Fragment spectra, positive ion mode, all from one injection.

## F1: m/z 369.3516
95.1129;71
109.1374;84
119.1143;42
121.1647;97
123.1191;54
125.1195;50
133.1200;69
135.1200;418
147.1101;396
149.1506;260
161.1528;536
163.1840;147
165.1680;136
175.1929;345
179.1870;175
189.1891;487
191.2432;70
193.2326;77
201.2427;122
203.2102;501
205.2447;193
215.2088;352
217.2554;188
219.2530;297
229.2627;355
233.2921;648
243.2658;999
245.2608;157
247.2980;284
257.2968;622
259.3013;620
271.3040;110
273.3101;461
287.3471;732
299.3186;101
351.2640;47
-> The ion is C27H45+. This scan alone may not settle the call. Some main peaks are unassigned, so the spectrum may be mixed. Retention 74.9 min.

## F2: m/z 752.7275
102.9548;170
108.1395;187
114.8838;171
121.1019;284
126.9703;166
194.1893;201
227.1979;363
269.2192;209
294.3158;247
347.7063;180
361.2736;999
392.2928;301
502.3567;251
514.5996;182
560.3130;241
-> Tentative composition C51H94NO2+. Retention 74.9 min.

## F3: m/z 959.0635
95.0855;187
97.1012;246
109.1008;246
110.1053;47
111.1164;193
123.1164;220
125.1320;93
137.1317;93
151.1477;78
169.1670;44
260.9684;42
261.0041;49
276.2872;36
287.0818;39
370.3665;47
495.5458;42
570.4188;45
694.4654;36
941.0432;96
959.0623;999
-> By mass alone: 151.1477 C11H19+, 137.1317 C10H17+, 125.1320 C9H17+, 123.1164 C9H15+, 111.1164 C8H15+, 109.1008 C8H13+, 97.1012 C7H13+, 95.0855 C7H11+. Retention 75.0 min.

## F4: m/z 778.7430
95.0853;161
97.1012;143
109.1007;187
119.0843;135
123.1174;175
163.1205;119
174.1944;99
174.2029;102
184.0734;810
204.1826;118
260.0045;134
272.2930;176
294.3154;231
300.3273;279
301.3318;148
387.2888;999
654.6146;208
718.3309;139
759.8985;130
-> By mass alone: 123.1174 C9H15+, 109.1007 C8H13+, 97.1012 C7H13+, 95.0853 C7H11+. Retention 75.1 min.

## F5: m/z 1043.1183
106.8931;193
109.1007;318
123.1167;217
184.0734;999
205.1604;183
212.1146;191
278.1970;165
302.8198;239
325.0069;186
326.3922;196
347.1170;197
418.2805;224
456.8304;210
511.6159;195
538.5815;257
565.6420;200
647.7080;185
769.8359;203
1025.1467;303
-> By mass alone: 123.1167 C9H15+, 109.1007 C8H13+. Retention 75.1 min.

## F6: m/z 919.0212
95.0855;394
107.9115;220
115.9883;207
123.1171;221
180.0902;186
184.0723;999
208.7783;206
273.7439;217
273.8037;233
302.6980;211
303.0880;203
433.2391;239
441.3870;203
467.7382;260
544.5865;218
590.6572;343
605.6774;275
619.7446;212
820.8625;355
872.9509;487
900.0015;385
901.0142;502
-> Neutral losses: H2O to 901.0142. By mass alone: 123.1171 C9H15+, 95.0855 C7H11+. Retention 75.2 min.

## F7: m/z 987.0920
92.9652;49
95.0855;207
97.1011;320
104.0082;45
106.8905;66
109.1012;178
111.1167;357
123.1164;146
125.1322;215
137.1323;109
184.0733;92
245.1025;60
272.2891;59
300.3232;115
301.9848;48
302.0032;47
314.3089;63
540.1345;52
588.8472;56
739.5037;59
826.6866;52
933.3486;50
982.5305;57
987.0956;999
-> By mass alone: 137.1323 C10H17+, 125.1322 C9H17+, 123.1164 C9H15+, 111.1167 C8H15+, 109.1012 C8H13+, 97.1011 C7H13+, 95.0855 C7H11+. Retention 75.2 min.

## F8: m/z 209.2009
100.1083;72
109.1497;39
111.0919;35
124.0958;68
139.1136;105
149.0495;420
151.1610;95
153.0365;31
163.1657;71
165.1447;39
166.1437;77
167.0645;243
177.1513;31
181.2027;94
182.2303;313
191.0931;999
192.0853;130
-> The ion is C13H25N2+. This scan alone may not settle the call. Some main peaks are unassigned, so the spectrum may be mixed. Retention 75.3 min.

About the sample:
Source: Homo sapiens
Acquired on: LTQ Orbitrap Velos
Study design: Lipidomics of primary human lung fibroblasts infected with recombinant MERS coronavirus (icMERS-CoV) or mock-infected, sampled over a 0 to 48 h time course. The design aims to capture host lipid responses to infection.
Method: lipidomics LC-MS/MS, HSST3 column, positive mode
Time: 48 h
Material: primary lung fibroblasts
Treatment: icMERS-CoV infection
Study: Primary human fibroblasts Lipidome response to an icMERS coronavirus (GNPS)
